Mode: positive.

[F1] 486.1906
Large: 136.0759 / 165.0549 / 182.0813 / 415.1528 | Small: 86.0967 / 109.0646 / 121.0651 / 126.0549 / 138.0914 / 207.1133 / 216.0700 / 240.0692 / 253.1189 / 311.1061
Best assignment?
Fragment formulas: 182.0813 C9H12NO3+, 165.0549 C9H9O3+, 136.0759 C8H10NO+. Ion formula probably C21H32N3O8S+. Confidence 0.63. Observed at 2.6 min.

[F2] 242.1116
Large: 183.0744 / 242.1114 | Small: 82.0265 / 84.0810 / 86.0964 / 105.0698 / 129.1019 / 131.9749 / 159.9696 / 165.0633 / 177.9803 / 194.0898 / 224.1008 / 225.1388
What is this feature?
Mass differences fit H2O to 224.1008. Main product ions: 183.0744 C6H12N2NaO3+, 165.0633 C6H10N2NaO2+. Likely formula C8H17N3O4 ([M+Na]+, ion C8H17N3NaO4+). Confidence 0.84. Observed at 2.8 min.

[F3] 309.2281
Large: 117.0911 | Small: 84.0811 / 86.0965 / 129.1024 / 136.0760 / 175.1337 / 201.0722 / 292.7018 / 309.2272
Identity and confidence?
Small ions: 136.0760 C8H10NO+, 129.1024 C6H13N2O+, 86.0965 C5H12N+, 84.0811 C5H10N+. Commonly read as 86.0965 (leucine or isoleucine immonium), 84.0811 (lysine or pipecolate immonium), though other structures fit. Formula: undetermined. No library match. Observed at 2.8 min.

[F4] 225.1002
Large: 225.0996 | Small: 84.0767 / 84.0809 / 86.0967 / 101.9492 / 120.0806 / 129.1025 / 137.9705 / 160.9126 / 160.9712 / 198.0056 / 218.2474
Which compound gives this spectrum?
Mass differences fit C2H8NO4P to 84.0809. Small ions: 129.1025 C6H13N2O+, 120.0806 C8H10N+, 86.0967 C5H12N+, 84.0809 C5H10N+. Commonly read as 120.0806 (phenylalanine immonium), 86.0967 (leucine or isoleucine immonium), 84.0809 (lysine or pipecolate immonium), though other structures fit. Formula: undetermined. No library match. Observed at 2.8 min.

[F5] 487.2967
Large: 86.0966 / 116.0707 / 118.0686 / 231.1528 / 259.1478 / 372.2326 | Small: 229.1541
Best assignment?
Small ions: 116.0707 C5H10NO2+, 86.0966 C5H12N+. Commonly read as 86.0966 (leucine or isoleucine immonium), though other structures fit. Formula: undetermined. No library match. Observed at 2.9 min.

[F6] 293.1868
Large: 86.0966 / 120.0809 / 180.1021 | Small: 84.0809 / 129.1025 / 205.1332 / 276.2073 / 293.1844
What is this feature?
Peaks explained: 180.1021 C10H14NO2+, 86.0966 C5H12N+. Tentatively COC(=O)C(Cc1ccccc1)NC(=O)C(N)CC(C)C or a related isomer (C16H24N2O3, [M+H]+). Likely class: Carboxylic acids and derivatives. Confidence 0.70. Observed at 2.9 min.
Ranked candidates for C16H24N2O3 [M+H]+: 0.70 COC(=O)C(Cc1ccccc1)NC(=O)C(N)CC(C)C | 0.30 other

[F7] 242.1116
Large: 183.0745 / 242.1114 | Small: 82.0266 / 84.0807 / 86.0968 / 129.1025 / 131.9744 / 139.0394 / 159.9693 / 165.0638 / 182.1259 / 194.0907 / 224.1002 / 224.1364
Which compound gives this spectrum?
Mass differences fit H2O to 224.1002. Peaks explained: 183.0745 C6H12N2NaO3+, 165.0638 C6H10N2NaO2+, 82.0266 C2H5NNaO+. Likely formula C8H17N3O4 ([M+Na]+, ion C8H17N3NaO4+). Confidence 0.83. Observed at 3.2 min.

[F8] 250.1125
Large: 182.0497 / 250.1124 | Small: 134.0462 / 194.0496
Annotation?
Mass differences fit C4H8 to 194.0496, C5H8 to 182.0497. Assigned ions: 194.0496 C7H8N5S+, 182.0497 C6H8N5S+. Tentatively N-(3-methylbut-2-enyl)-2-methylsulfanyl-7H-purin-6-amine, CSc1nc(NCC=C(C)C)c2[nH]cnc2n1 (C11H15N5S, [M+H]+). Confidence 0.61. Observed at 3.6 min.
Ranked candidates for C11H15N5S [M+H]+: 0.61 N-(3-methylbut-2-enyl)-2-methylsulfanyl-7H-purin-6-amine, CSc1nc(NCC=C(C)C)c2[nH]cnc2n1 | 0.39 other

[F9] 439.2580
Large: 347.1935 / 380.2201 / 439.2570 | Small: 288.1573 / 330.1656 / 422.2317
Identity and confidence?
Ranked ion formulas (unconfirmed): C24H36N2NaO4+ (score 0.08, explains 87%). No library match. Observed at 4.0 min.

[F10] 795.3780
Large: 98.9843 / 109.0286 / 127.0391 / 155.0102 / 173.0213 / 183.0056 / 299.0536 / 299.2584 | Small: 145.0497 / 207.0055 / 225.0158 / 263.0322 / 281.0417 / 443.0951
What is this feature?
Ion formula probably C33H64O19P+. Confidence 0.54. Observed at 4.5 min.

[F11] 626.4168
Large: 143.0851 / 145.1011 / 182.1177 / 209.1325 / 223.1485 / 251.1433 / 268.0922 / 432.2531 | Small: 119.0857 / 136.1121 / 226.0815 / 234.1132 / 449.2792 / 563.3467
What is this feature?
Peaks explained: 251.1433 C18H19O+, 182.1177 C10H16NO2+. Ion formula probably C36H56N3O6+. Confidence 0.81. Observed at 4.8 min.

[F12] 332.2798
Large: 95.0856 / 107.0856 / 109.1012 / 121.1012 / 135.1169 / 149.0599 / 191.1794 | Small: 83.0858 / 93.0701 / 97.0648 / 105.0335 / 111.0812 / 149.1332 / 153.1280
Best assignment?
Fragment formulas: 135.1169 C10H15+, 107.0856 C8H11+, 95.0856 C7H11+. Ion formula probably C18H38NO4+. Confidence 0.59. Observed at 4.8 min.
Ranked candidates for C18H34O4 [M+NH4]+: 0.20 CC(C)CC(C)(C#CC(C)(CC(C)C)OCCO)OCCO | 0.80 other

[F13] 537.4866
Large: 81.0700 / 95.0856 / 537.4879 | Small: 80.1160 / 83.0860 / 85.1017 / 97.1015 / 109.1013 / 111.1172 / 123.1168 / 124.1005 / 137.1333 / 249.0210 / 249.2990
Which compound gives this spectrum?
Small ions: 109.1013 C8H13+, 97.1015 C7H13+, 95.0856 C7H11+, 83.0860 C6H11+, 81.0700 C6H9+. Ranked ion formulas (unconfirmed): C34H65O4+ (score 0.44, explains 72%). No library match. Observed at 4.8 min.

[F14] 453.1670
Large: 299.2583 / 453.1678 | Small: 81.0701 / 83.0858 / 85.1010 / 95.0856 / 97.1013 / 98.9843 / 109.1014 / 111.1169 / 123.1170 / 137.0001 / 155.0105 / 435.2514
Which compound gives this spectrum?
Small ions: 109.1014 C8H13+, 95.0856 C7H11+, 85.1010 C6H13+, 83.0858 C6H11+, 81.0701 C6H9+. Formula: undetermined. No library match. Observed at 4.8 min.

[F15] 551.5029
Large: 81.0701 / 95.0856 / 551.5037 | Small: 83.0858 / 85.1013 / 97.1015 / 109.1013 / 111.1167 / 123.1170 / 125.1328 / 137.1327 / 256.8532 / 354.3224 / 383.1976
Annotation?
Peaks explained: 95.0856 C7H11+, 81.0701 C6H9+. Ion formula probably C35H67O4+. Observed at 4.9 min.

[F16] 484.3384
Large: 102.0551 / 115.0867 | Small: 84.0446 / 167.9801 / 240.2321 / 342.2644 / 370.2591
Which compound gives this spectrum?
Likely formula C25H45N3O6 ([M+H]+, ion C25H46N3O6+). Confidence 0.73. Observed at 4.9 min.

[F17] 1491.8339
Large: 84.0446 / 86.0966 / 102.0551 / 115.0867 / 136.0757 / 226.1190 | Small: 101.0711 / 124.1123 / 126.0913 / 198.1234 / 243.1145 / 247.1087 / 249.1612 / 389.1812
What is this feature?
Fragment formulas: 226.1190 C10H16N3O3+, 136.0757 C8H10NO+, 115.0867 C5H11N2O+, 102.0551 C4H8NO2+. Likely formula C74H114N12O20 ([M+H]+, ion C74H115N12O20+). Likely class: Peptidomimetics. Confidence 0.95. Observed at 5.1 min.
Ranked candidates for C74H114N12O20 [M+H]+: 0.30 Plipastatin B 1, CCCCCCCCCCCCCC(O)CC(=O)NC(CCC(=O)O)C(=O)NC(CCCN)C(=O)NC1Cc2ccc(cc2)OC(=O)C(C(C)CC)NC(=O)C(Cc2ccc(O)cc2)NC(=O)C(CCC(N)=O)NC(=O)C2CCCN2C(=O)C(C(C)C)NC(=O)C(CCC(=O)O)NC(=O)C(C(C)O)NC1=O | 0.09 SNA-60-367-8, CCCCCCCCCCCCCCC(O)CC(=O)NC(CCC(=O)O)C(=O)NC(CCCN)C(=O)NC1Cc2ccc(cc2)OC(=O)C(C(C)C)NC(=O)C(Cc2ccc(O)cc2)NC(=O)C(CCC(N)=O)NC(=O)C2CCCN2C(=O)C(C(C)C)NC(=O)C(CCC(=O)O)NC(=O)C(C(C)O)NC1=O | 0.61 other

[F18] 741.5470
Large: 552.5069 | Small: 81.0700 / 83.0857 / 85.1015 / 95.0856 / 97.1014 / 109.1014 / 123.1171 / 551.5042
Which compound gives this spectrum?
Ion formula probably C38H79NO10P+. What was isolated is the M+1 isotope of that ion. Observed at 5.1 min.

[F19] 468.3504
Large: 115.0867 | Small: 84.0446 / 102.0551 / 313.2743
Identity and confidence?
Small ions: 115.0867 C5H11N2O+, 102.0551 C4H8NO2+, 84.0446 C4H6NO+. Formula: undetermined. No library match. Observed at 5.2 min.

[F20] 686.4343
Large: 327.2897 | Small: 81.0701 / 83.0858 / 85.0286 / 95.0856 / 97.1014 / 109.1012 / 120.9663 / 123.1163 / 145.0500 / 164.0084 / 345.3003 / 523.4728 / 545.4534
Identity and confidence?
Fragments: 345.3003 C20H41O4+, 327.2897 C20H39O3+. Ion formula probably C32H64NO14+. Observed at 5.2 min.

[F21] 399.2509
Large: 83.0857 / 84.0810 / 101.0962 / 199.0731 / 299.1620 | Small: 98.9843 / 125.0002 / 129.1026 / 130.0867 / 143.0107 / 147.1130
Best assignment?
Small ions: 130.0867 C6H12NO2+, 129.1026 C6H13N2O+, 101.0962 C6H13O+, 84.0810 C5H10N+, 83.0857 C6H11+. Commonly read as 84.0810 (lysine or pipecolate immonium), though other structures fit. Formula: undetermined. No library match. Observed at 5.3 min.

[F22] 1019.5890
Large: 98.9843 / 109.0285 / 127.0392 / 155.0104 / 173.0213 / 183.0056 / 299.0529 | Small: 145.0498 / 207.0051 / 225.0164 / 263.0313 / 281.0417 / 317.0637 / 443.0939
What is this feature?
Small ions: 127.0392 C6H7O3+, 109.0285 C6H5O2+. Formula: undetermined. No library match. Observed at 5.3 min.

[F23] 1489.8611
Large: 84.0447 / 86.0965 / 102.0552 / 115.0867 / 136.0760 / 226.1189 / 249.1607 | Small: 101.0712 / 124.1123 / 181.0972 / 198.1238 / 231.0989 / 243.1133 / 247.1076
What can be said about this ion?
Fragments: 226.1189 C10H16N3O3+, 136.0760 C8H10NO+, 115.0867 C5H11N2O+, 86.0965 C5H12N+. Tentatively SNA-60-367-23, CCC(C)C1NC(=O)C(Cc2ccc(O)cc2)NC(=O)C(CCC(N)=O)NC(=O)C2CCCN2C(=O)C(C(C)C)NC(=O)C(CCC(=O)O)NC(=O)C(C(C)O)NC(=O)C(NC(=O)C(CCCN)NC(=O)C(CCC(=O)O)NC(=O)CCCCCCCCCCCCCC(C)C)Cc2ccc(cc2)OC1=O or a related isomer (C75H116N12O19, [M+H]+). Likely class: Peptidomimetics. Confidence 0.52. Observed at 5.4 min.
Ranked candidates for C75H116N12O19 [M+H]+: 0.16 SNA-60-367-23, CCC(C)C1NC(=O)C(Cc2ccc(O)cc2)NC(=O)C(CCC(N)=O)NC(=O)C2CCCN2C(=O)C(C(C)C)NC(=O)C(CCC(=O)O)NC(=O)C(C(C)O)NC(=O)C(NC(=O)C(CCCN)NC(=O)C(CCC(=O)O)NC(=O)CCCCCCCCCCCCCC(C)C)Cc2ccc(cc2)OC1=O | 0.07 SNA-60-367-21, CCC(C)CCCCCCCCCCCCC(=O)NC(CCC(=O)O)C(=O)NC(CCCN)C(=O)NC1Cc2ccc(cc2)OC(=O)C(C(C)CC)NC(=O)C(Cc2ccc(O)cc2)NC(=O)C(CCC(N)=O)NC(=O)C2CCCN2C(=O)C(C(C)C)NC(=O)C(CCC(=O)O)NC(=O)C(C(C)O)NC1=O | 0.77 other

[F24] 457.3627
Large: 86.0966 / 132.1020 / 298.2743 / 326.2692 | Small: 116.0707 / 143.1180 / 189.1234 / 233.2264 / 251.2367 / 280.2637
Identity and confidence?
Assigned ions: 326.2692 C19H36NO3+, 132.1020 C6H14NO2+, 86.0966 C5H12N+. Likely formula C25H48N2O5 ([M+H]+, ion C25H49N2O5+). Likely class: Carboxylic acids and derivatives. Confidence 0.79. Observed at 5.5 min.

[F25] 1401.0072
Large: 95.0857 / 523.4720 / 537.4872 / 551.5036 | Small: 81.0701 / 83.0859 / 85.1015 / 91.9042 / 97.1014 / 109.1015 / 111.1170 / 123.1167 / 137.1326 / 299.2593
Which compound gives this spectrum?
Small ions: 109.1015 C8H13+, 97.1014 C7H13+, 95.0857 C7H11+, 83.0859 C6H11+, 81.0701 C6H9+. Formula: undetermined. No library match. Observed at 5.5 min.

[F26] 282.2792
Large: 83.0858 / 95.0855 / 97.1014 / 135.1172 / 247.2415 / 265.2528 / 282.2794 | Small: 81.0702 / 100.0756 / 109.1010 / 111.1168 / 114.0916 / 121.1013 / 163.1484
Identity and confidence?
Mass differences fit NH3 to 265.2528, H2O + NH3 to 247.2415. Fragment formulas: 265.2528 C18H33O+, 247.2415 C18H31+, 97.1014 C7H13+, 83.0858 C6H11+. A weak lead: FA 18:1 amide, C18H35NO, [M+H]+. Confidence 0.52. Observed at 5.7 min.

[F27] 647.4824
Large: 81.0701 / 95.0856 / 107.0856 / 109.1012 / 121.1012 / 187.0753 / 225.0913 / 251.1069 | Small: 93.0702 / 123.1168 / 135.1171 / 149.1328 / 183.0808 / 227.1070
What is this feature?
Fragment formulas: 251.1069 C17H15O2+, 225.0913 C15H13O2+, 121.1012 C9H13+, 109.1012 C8H13+, 95.0856 C7H11+, 81.0701 C6H9+. Ion formula probably C46H63O2+. Confidence 0.58. Observed at 5.8 min.

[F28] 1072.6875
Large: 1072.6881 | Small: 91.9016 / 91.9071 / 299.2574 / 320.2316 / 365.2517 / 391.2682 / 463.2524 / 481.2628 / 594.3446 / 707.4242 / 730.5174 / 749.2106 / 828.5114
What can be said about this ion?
Likely formula C54H95N7O13 ([M+Na]+, ion C54H95N7NaO13+). Confidence 0.98. Observed at 5.8 min.
Ranked candidates for C54H95N7O13 [M+Na]+: 0.27 Surfactin D, CC(C)CCCCCCCCCCC1CC(=O)NC(CCC(=O)O)C(=O)NC(CC(C)C)C(=O)NC(CC(C)C)C(=O)NC(C(C)C)C(=O)NC(CC(=O)O)C(=O)NC(CC(C)C)C(=O)NC(CC(C)C)C(=O)O1 | 0.07 CCCC1NC(=O)C(CCC(=O)O)NC(=O)CC(CCCCCCCCCCCC(C)C)OC(=O)C(C(C)C)NC(=O)C(CC(C)C)NC(=O)C(CC(=O)O)NC(=O)C(CC(C)C)NC(=O)C(CC(C)C)NC1=O | 0.06 CCC(C)CCCCCCCCC1CC(=O)NC(CCC(=O)OC)C(=O)NC(CC(C)C)C(=O)NC(CC(C)C)C(=O)NC(C(C)C)C(=O)NC(CC(=O)O)C(=O)NC(CC(C)C)C(=O)NC(CC(C)C)C(=O)O1 | 0.04 CCCCCCCCCCCCCC1CC(=O)NC(CCC(=O)O)C(=O)NC(CC(C)C)C(=O)NC(CC(C)C)C(=O)NC(C(C)C)C(=O)NC(CC(=O)O)C(=O)NC(CC(C)C)C(=O)NC(CC(C)C)C(=O)O1 (in silico) | 0.04 CCC(C)C1NC(=O)C(CC(C)C)NC(=O)C(CC(=O)O)NC(=O)C(C(C)C)NC(=O)C(CC(C)C)NC(=O)C(CC(C)C)NC(=O)C(CCC(=O)O)NC(=O)CC(CCCCCCCCCCC(C)C)OC1=O (in silico) | 0.52 other

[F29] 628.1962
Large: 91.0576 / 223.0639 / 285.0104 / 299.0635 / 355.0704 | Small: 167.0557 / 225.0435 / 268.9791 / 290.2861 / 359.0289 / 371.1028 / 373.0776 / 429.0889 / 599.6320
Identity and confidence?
Reads as siloxane background ion. Confidence 0.95. Observed at 5.9 min.

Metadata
Organism or sample type: Bacillus subtilis
Acquired on: Q Exactive
Dataset: Bacillus-Fungus interaction IV
Tags: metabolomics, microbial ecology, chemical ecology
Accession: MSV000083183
